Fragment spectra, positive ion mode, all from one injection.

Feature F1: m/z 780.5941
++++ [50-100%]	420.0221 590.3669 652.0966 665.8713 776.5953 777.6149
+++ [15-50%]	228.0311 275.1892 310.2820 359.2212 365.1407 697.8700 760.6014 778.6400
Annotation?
Tentative composition C43H84NNaO7P+. This ion alone may not settle the call. It comes off at 454 s.

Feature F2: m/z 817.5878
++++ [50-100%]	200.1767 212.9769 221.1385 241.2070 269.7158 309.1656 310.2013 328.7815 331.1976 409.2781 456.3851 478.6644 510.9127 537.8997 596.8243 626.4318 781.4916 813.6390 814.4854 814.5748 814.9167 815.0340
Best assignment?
Tentative composition C44H82NO12+. What was isolated is the M+1 isotope of that ion. It comes off at 549 s.

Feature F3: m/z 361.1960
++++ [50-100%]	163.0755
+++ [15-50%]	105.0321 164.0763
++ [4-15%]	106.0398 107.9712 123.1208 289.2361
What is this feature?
Tentative composition C16H29N2O7+. This ion alone may not settle the call. It comes off at 574 s.
Assigned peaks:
m/z 105.0321 C7H5O+
m/z 163.0755 C10H11O2+

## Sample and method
Source: Homo sapiens
Mass spectrometer: maXis
Sample: material: skin swab
Data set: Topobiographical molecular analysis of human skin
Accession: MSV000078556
